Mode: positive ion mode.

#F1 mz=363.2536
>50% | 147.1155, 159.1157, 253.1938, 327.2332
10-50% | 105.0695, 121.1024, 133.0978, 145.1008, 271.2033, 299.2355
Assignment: Best ion formula, uncertain: C22H35O4+. This ion alone may not settle the call. Eluted at 4.5 min.

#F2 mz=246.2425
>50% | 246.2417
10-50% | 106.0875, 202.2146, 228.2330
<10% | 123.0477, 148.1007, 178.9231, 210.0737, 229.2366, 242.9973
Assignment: Composition C14H32NO2+; not identified further. Eluted at 4.5 min.

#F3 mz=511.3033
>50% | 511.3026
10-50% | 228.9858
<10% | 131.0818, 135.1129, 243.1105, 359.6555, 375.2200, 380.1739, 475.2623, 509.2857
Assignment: Best ion formula, uncertain: C29H44NaO6+. This ion alone may not settle the call. Eluted at 4.5 min.

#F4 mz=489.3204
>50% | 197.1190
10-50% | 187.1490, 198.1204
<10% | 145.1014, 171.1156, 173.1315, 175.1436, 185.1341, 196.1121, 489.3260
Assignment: Best ion formula, uncertain: C29H45O6+. This scan alone may not settle the call. Eluted at 4.6 min.

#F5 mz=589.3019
>50% | 464.2187, 465.2231 [C26H31N3O5+•], 466.2313 [C26H32N3O5+]
10-50% | 346.1906 [C22H24N3O+], 348.2073 [C22H26N3O+], 392.1984, 406.2126 [C24H28N3O3+], 421.2384 [C28H29N4+], 467.2330, 589.3021 [C33H41N4O6+ precursor]
Assignment: C33H41N4O6+; most likely C33H40N4O6 as [M+H]+. No structure assigned. Eluted at 4.6 min.
Candidates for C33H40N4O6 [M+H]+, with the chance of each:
13% CC=C1C(=CC2=NC(=Cc3[nH]c(CC4NC(=O)C(CC)=C4C)c(C)c3CCC(=O)O)C(CCC(=O)O)=C2C)NC(=O)C1C (in silico)
87% none of these

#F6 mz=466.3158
>50% | 337.2518 [C24H33O+], 412.2826 [C26H38NO3+]
10-50% | 199.1495, 209.1329 [C16H17+], 213.1620, 225.1643 [C17H21+], 227.1399, 319.2428, 338.2598 [C24H34O+•], 413.2892 [C23H41O6+]
Assignment: [M+H]+ of C26H43NO6, probably glycocholic acid, CC(CCC(=O)NCC(=O)O)C1CCC2C3C(O)CC4CC(O)CCC4(C)C3CC(O)C12C. Eluted at 4.8 min.
Candidates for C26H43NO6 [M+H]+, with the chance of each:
86% glycocholic acid, CC(CCC(=O)NCC(=O)O)C1CCC2C3C(O)CC4CC(O)CCC4(C)C3CC(O)C12C
14% none of these

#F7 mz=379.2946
>50% | 163.0746 [C10H11O2+], 245.1896 [C17H25O+], 344.2592, 361.2851 [C22H37N2O2+]
10-50% | 147.0800 [C10H11O+], 151.0754 [C9H11O2+], 161.0958 [C11H13O+], 175.0766, 175.1119 [C12H15O+], 273.1840
Assignment: Best ion formula, uncertain: C22H39N2O3+. Eluted at 4.8 min.

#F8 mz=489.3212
>50% | 161.1322 [C12H17+], 173.1333, 175.1474 [C13H19+], 187.1487 [C14H19+], 191.1434 [C13H19O+], 193.1576 [C13H21O+], 407.2952 [C28H39O2+]
10-50% | 133.1018 [C10H13+], 205.1590 [C14H21O+], 379.2975 [C27H39O+]
Assignment: C29H45O6+; most likely C29H44O6 as [M+H]+. No structure assigned. Eluted at 5.0 min.
Candidates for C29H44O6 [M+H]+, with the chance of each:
15% CC1(C)CCC2(C(=O)O)CCC3=C(CCC4C3(C)CCC3C4(C)CC(O)C(O)C3(C)C(=O)O)C2C1
85% none of these

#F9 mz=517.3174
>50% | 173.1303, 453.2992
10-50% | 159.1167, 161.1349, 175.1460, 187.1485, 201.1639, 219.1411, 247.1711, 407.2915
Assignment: Composition C30H45O7+; not identified further. This scan alone may not settle the call. Eluted at 5.1 min.

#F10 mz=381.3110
>50% | 163.0746 [C10H11O2+], 346.2721 [C22H36NO2+], 363.2997 [C22H39N2O2+]
10-50% | 135.0795 [C9H11O+], 151.0750 [C9H11O2+], 175.1096, 247.2056 [C17H27O+], 275.1984, 292.2250, 347.2801 [C22H37NO2+•]
Assignment: Best ion formula, uncertain: C22H41N2O3+. Eluted at 5.1 min.

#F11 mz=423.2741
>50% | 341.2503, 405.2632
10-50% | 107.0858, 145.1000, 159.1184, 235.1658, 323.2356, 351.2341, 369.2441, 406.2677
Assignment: C24H39O6+; most likely C24H38O6 as [M+H]+. No structure assigned. Eluted at 5.1 min.

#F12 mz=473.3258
>50% | 159.1171 [C12H15+], 161.1321 [C12H17+], 173.1337, 397.2747, 455.3181
10-50% | 97.0642 [C6H9O+], 175.1497, 185.1322 [C14H17+], 199.1478 [C15H19+], 213.1624 [C16H21+]
Assignment: Composition C29H45O5+; not identified further. Eluted at 5.1 min.

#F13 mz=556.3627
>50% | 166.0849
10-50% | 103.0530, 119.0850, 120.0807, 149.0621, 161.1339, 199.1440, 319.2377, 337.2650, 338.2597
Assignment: Composition C33H50NO6+; not identified further. Eluted at 5.2 min.

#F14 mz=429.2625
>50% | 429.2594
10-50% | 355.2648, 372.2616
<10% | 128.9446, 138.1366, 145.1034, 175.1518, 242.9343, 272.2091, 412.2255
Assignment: Best ion formula, uncertain: C24H38NaO5+. This scan alone may not settle the call. Eluted at 5.2 min.

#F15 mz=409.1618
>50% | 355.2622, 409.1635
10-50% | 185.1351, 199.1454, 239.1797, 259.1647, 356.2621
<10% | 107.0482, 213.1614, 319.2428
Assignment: Best ion formula, uncertain: C22H26NaO6+. Eluted at 5.2 min.

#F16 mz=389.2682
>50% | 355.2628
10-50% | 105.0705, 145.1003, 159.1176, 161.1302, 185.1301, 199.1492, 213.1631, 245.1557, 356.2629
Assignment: Composition C24H37O4+; not identified further. This scan alone may not settle the call. Eluted at 5.2 min.

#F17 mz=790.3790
>50% | 105.0696 [C8H9+], 121.0636 [C8H9O+], 267.1222 [C14H19O5+], 387.1793 [C22H27O6+], 409.1620
10-50% | 129.0532, 147.0645 [C6H11O4+], 388.1824
<10% | 106.0720, 122.0662
Assignment: Best ion formula, uncertain: C44H56NO12+. This ion alone may not settle the call. Eluted at 5.3 min.

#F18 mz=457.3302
>50% | 133.1022, 161.1323 [C12H17+], 173.1316 [C13H17+], 175.1484 [C13H19+], 185.1317 [C14H17+], 187.1462, 189.1642 [C14H21+], 201.1626 [C15H21+], 273.1838 [C18H25O2+]
10-50% | 147.1168 [C11H15+]
Assignment: Composition C29H45O4+; not identified further. Eluted at 5.4 min.
Candidates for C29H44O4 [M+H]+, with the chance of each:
18% 30-Norhederagenin, C=C1CCC2(C(=O)O)CCC3(C)C(=CCC4C5(C)CCC(O)C(C)(CO)C5CCC43C)C2C1
82% none of these

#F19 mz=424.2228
>50% | 120.0800 [C8H10N+], 186.1280 [C13H16N+], 231.1484 [C14H19N2O+]
10-50% | 130.0643 [C9H8N+], 148.0752 [C9H10NO+], 222.1272 [C16H16N+], 232.1523, 277.1550 [C15H21N2O3+], 333.1938 [C19H27NO4+•], 379.2013 [C23H27N2O3+]
Assignment: C24H30N3O4+; most likely C24H29N3O4 as [M+H]+. No structure assigned. Eluted at 5.4 min.

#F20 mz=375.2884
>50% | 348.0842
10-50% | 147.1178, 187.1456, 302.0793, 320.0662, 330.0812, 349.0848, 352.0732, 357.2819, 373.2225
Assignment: Best ion formula, uncertain: C24H39O3+. Much of the strong signal is not assigned to this ion. Eluted at 5.4 min.

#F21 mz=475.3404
>50% | 187.1485 [C14H19+], 233.1535 [C15H21O2+]
10-50% | 149.1317 [C11H17+], 161.1329 [C12H17+], 173.1321 [C13H17+], 175.1465, 185.1341, 193.1574 [C13H21O+], 201.1645, 247.1659
Assignment: Composition C29H47O5+; not identified further. This scan alone may not settle the call. Eluted at 5.6 min.
Candidates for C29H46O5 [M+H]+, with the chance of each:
14% 16-Desacetylfusidic acid, CC(C)=CCCC(C(=O)O)=C1C(O)CC2(C)C1CC(O)C1C3(C)CCC(O)C(C)C3CCC12C
12% CC1CCCC2(C(=O)O)CCC3(C)C(=CCC4C5(C)CC(O)C(O)C(C)(CO)C5CCC43C)C12
8% CC1(O)CCCC2(C(=O)O)CCC3(C)C(=CCC4C5(C)CCC(O)C(C)(CO)C5CCC43C)C12
66% none of these

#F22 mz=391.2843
>50% | 145.1015 [C11H13+], 309.2565 [C23H33+]
10-50% | 147.1150, 149.1313 [C11H17+], 173.1335, 199.1485 [C15H19+], 201.1635 [C15H21+], 310.2600, 337.2515 [C24H33O+], 355.2599
Assignment: Composition C24H39O4+; not identified further. This scan alone may not settle the call. Eluted at 5.7 min.
Candidates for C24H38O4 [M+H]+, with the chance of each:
9% 12-Ketolithocholic acid, CC(CCC(=O)O)C1CCC2C3CCC4CC(O)CCC4(C)C3CC(=O)C12C
7% 3a,7k-chenodeoxy-cholic-acid, CC(CCC(=O)O)C1CCC2C3C(=O)CC4CC(O)CCC4(C)C3CCC12C
7% Apocholic acid, CC(CCC(=O)O)C1CCC2=C3CCC4CC(O)CCC4(C)C3CC(O)C21C
77% none of these

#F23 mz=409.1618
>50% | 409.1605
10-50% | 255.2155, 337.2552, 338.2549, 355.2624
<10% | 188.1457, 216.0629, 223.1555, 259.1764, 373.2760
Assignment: Best ion formula, uncertain: C22H26NaO6+. This scan alone may not settle the call. Eluted at 5.8 min.

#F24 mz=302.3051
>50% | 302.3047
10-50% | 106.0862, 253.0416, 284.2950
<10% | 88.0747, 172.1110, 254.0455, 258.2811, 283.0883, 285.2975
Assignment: Composition C18H40NO2+; not identified further. Eluted at 5.8 min.

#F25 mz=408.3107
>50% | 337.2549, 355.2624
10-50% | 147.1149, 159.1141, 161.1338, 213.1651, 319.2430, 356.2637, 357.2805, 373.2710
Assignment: Composition C24H42NO4+; not identified further. This scan alone may not settle the call. Eluted at 6.0 min.

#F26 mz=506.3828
>50% | 132.1012 [C6H14NO2+], 321.2574, 339.2680, 470.3636 [C30H48NO3+]
10-50% | 201.1620, 211.1460, 214.1427 [C11H20NO3+], 215.1799 [C16H23+], 340.2709, 471.3653
Assignment: Likely leucinodeoxycholic acid, CC(C)CC(NC(=O)CCC(C)C1CCC2C3CCC4CC(O)CCC4(C)C3CC(O)C12C)C(=O)O or a close isomer (C30H51NO5, [M+H]+). Eluted at 6.2 min.
Candidates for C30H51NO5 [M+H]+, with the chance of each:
74% leucinodeoxycholic acid, CC(C)CC(NC(=O)CCC(C)C1CCC2C3CCC4CC(O)CCC4(C)C3CC(O)C12C)C(=O)O
3% Ile-DCA, CCC(C)C(NC(=O)CCC(C)C1CCC2C3CCC4CC(O)CCC4(C)C3CC(O)C12C)C(=O)O
23% none of these

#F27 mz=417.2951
>50% | 106.0498 [C3H8NO3+], 145.0608 [C5H9N2O3+], 237.2219, 266.2467 [C17H32NO+]
10-50% | 121.1029, 146.0643, 163.1461, 219.2108 [C16H27+], 363.2686, 381.2743 [C21H37N2O4+]
Assignment: C21H41N2O6+; most likely C21H40N2O6 as [M+H]+. No structure assigned. Class: Carboxylic acids and derivatives. This scan alone may not settle the call. Eluted at 6.3 min.
Candidates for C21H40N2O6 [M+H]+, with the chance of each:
13% CCCCCCCCCCCCCC(O)CC(=O)NCC(=O)NC(CO)C(=O)O (in silico)
5% CC(C)CCCCCCCCCCC(O)CC(=O)NCC(=O)NC(CO)C(=O)O (in silico)
82% none of these

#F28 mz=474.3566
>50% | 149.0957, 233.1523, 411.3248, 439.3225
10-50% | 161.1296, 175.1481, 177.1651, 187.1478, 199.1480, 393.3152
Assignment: C29H48NO4+; most likely C29H44O4 as [M+NH4]+. No structure assigned. Eluted at 6.4 min.

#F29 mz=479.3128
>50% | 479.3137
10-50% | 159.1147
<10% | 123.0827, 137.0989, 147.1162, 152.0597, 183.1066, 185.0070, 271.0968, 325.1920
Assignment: Best ion formula, uncertain: C29H44NaO4+. This scan alone may not settle the call. Eluted at 6.4 min.

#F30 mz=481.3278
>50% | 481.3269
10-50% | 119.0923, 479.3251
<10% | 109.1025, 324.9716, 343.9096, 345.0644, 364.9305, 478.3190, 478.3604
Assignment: Best ion formula, uncertain: C29H46NaO4+. This ion alone may not settle the call. Eluted at 6.4 min.

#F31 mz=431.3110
>50% | 145.0605 [C5H9N2O3+]
10-50% | 95.0861 [C7H11+], 106.0492 [C3H8NO3+], 163.0690, 177.1643 [C13H21+], 233.2249 [C17H29+], 251.2349, 280.2634 [C18H34NO+], 326.2672 [C19H36NO3+], 413.2938
Assignment: [M+H]+ of C22H42N2O6; a weak lead is N-3-hydroxy-13-methyl-hexadecanoyl glycyl-serine, CC(C)CCCCCCCCCCCC(O)CC(=O)NCC(=O)NC(CO)C(=O)O or something close to it. Eluted at 6.5 min.
Candidates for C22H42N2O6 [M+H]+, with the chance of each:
61% N-3-hydroxy-13-methyl-hexadecanoyl glycyl-serine, CC(C)CCCCCCCCCCCC(O)CC(=O)NCC(=O)NC(CO)C(=O)O
4% CCCCCCCCCCCCCCC(O)CC(=O)NCC(=O)NC(CO)C(=O)O (in silico)
35% none of these

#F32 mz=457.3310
>50% | 149.0946, 173.1324 [C13H17+], 175.1479 [C13H19+], 177.1642 [C13H21+], 185.1328 [C14H17+], 187.1480 [C14H19+], 189.1642 [C14H21+], 201.1644 [C15H21+], 231.1364
10-50% | 147.1165 [C11H15+]
Assignment: C29H45O4+; most likely C29H44O4 as [M+H]+. No structure assigned. Eluted at 6.6 min.
Candidates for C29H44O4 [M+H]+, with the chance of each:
11% 30-Norhederagenin, C=C1CCC2(C(=O)O)CCC3(C)C(=CCC4C5(C)CCC(O)C(C)(CO)C5CCC43C)C2C1
4% CC(C)=CCCC1=C2C(CC3(C)C2CC(O)C2C4(C)CCC(O)C(C)C4CCC23C)OC1=O
85% none of these

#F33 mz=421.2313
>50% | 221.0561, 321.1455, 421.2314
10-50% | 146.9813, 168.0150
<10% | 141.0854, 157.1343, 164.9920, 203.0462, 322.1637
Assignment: [M+Na]+ of C18H39O7P; best candidate, uncertain: Tri(butoxyethyl)phosphate, CCCCOCCOP(=O)(OCCOCCCC)OCCOCCCC. Eluted at 6.7 min.

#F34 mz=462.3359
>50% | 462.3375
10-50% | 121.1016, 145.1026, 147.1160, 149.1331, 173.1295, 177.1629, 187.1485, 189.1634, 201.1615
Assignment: Low-mass fragments fit 147.1160 C11H15+. Formula: undetermined. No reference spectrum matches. Eluted at 6.8 min.

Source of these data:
Source: Mus musculus
MS platform: impact
Health: healthy
Extract: methanol-water (1:1)
Material: caecum tissue
Method: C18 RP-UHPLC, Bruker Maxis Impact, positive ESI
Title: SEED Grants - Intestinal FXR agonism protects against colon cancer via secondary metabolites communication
